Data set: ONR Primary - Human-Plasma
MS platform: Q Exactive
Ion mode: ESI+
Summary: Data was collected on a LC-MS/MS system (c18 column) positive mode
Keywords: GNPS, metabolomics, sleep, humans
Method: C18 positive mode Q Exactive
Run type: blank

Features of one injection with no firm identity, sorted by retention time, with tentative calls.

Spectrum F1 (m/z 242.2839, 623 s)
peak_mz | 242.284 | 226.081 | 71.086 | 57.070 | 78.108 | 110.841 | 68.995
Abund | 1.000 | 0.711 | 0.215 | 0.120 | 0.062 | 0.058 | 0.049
Composition C16H36N+; not identified further.

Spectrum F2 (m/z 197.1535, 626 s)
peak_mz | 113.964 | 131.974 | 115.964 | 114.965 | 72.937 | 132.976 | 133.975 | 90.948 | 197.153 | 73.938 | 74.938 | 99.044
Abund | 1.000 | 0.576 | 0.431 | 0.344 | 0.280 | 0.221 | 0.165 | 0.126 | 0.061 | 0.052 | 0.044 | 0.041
Reads as inorganic or metal-containing ion. (p = 0.80)

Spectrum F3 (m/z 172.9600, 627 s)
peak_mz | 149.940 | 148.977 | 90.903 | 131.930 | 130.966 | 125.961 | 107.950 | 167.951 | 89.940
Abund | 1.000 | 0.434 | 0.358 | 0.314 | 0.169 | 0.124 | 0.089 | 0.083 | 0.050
Reads as inorganic or metal-containing ion. (p = 0.80)

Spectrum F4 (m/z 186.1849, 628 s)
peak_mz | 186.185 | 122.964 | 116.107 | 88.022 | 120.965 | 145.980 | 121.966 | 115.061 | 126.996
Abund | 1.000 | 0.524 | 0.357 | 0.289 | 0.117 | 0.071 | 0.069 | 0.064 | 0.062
Tentative composition C11H24NO+.

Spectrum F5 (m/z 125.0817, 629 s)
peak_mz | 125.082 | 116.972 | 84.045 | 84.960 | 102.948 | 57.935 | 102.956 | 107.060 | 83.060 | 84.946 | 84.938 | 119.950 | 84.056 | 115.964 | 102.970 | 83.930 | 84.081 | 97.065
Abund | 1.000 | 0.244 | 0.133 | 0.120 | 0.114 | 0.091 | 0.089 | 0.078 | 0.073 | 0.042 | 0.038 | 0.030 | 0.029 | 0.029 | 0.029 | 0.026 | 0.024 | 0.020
Unassigned.

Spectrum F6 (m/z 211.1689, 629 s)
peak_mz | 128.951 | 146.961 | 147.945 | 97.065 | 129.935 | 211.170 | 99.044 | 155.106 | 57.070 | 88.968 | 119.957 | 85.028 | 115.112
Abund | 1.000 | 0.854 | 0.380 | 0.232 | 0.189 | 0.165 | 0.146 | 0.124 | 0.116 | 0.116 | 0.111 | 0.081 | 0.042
Composition C13H23O2+; not identified further. This scan alone may not settle the call. Much of the strong signal is not assigned to this ion.

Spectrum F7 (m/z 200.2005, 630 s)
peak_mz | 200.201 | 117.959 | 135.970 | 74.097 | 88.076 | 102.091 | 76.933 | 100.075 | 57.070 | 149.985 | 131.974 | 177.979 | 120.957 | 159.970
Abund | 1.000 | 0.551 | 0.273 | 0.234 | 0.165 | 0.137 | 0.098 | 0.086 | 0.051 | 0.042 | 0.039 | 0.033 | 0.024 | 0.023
Tentative composition C12H26NO+. This scan alone may not settle the call.

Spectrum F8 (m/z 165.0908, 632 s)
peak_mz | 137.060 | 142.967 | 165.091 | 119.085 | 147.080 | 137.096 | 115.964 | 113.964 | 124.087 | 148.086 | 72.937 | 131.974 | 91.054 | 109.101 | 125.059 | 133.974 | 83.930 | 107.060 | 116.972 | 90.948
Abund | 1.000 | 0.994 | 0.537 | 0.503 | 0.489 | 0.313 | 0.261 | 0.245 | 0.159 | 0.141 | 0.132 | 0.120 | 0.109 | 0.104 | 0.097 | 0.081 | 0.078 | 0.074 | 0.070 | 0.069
C10H13O2+; most likely C10H12O2 as [M+H]+. No structure assigned. (p = 0.81).
Peak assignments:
165.091 C10H13O2+ precursor
147.080 C10H11O+ loss of H2O
137.096 C9H13O+ loss of CO
137.060 C8H9O2+ loss of C2H4
125.059 C7H9O2+ loss of C3H4
119.085 C9H11+ loss of CH2O2
109.101 C8H13+ loss of C2O2
91.054 C7H7+ loss of C3H6O2
Candidates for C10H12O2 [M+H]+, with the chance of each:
Thymoquinone, CC1=CC(=O)C(C(C)C)=CC1=O (0.13)
3-methyl-6-propan-2-ylcyclohexa-3,5-diene-1,2-dione, CC1=CC=C(C(C)C)C(=O)C1=O (0.09)
2-methyl-6-propan-2-ylcyclohexa-2,5-diene-1,4-dione, CC1=CC(=O)C=C(C(C)C)C1=O (0.07)
2-ethylidene-4-propan-2-ylcyclopent-4-ene-1,3-dione, CC=C1C(=O)C=C(C(C)C)C1=O (0.05)
2,6-dimethyl-2,3-dihydro-1-benzofuran-4-ol, Cc1cc(O)c2c(c1)OC(C)C2 (0.04)
other (0.62)

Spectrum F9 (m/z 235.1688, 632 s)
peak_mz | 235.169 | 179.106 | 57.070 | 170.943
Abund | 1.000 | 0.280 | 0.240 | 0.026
[M+H]+ of C15H22O2; a weak lead is 3,5-Ditert-butyl-4-hydroxybenzaldehyde, CC(C)(C)c1cc(C=O)cc(C(C)(C)C)c1O or something close to it. (p = 0.53).
Peak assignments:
235.169 C15H23O2+ precursor
179.106 C11H15O2+ loss of C4H8
57.070 C4H9+
Candidates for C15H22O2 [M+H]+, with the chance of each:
3,5-Ditert-butyl-4-hydroxybenzaldehyde, CC(C)(C)c1cc(C=O)cc(C(C)(C)C)c1O (0.49)
3,5-Di-tert-butylsalicylaldehyde, CC(C)(C)c1cc(C=O)c(O)c(C(C)(C)C)c1 (0.17)
6-tert-butyl-2,2-dimethyl-3,4-dihydrochromen-7-ol, CC1(C)CCc2cc(C(C)(C)C)c(O)cc2O1 (0.08)
other (0.26)

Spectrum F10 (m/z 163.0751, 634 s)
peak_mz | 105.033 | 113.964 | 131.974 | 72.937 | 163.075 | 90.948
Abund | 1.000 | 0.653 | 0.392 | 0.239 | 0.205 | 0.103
Composition C10H11O2+; not identified further. Much of the strong signal is not assigned to this ion.

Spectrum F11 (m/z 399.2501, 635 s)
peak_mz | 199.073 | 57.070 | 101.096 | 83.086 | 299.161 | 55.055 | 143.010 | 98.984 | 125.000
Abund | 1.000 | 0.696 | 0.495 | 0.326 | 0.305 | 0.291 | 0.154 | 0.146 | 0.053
[M+H]+ of C18H39O7P; best candidate, uncertain: Tri(butoxyethyl)phosphate, CCCCOCCOP(=O)(OCCOCCCC)OCCOCCCC. Class: Organic phosphoric acids and derivatives. (p = 0.51).
Peak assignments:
299.161 C12H28O6P+
199.073 C6H16O5P+
143.010 C2H8O5P+
125.000 C2H6O4P+
101.096 C6H13O+
98.984 H4O4P+
83.086 C6H11+
57.070 C4H9+
55.055 C4H7+
Candidates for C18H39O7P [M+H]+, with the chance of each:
Tri(butoxyethyl)phosphate, CCCCOCCOP(=O)(OCCOCCCC)OCCOCCCC (0.51)
other (0.49)

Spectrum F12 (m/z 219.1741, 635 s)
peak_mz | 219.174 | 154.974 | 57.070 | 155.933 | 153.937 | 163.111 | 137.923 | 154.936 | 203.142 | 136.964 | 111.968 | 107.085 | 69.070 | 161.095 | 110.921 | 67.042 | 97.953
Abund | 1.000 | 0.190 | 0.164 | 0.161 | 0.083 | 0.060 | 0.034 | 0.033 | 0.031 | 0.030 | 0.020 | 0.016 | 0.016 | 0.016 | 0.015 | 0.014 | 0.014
C15H23O+; most likely C15H22O as [M+H]+. No structure assigned.

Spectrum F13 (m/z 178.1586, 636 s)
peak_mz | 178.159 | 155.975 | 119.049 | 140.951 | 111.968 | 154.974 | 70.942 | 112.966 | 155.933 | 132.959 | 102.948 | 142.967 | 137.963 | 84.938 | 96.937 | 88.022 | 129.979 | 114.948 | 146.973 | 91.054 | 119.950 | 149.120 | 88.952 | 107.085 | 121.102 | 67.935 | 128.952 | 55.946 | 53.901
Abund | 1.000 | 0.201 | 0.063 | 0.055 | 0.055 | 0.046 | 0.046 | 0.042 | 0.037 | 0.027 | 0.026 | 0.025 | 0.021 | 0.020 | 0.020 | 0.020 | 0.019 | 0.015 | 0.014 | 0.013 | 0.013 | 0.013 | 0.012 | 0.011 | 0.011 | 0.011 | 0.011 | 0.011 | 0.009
Tentative composition C12H20N+. This spectrum alone may not be enough to confirm it.

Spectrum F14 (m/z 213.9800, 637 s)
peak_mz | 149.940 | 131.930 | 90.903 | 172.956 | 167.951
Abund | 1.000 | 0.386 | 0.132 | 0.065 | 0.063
Reads as inorganic or metal-containing ion. (p = 0.80)

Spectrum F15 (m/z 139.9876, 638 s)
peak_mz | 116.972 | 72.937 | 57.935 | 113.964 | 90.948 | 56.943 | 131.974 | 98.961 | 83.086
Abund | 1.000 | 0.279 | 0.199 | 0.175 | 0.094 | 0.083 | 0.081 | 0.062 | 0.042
Reads as inorganic or metal-containing ion. (p = 0.80)

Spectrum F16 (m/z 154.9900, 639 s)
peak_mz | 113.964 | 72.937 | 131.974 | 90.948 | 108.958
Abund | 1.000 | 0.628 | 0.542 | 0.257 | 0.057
Reads as inorganic or metal-containing ion. (p = 0.80)
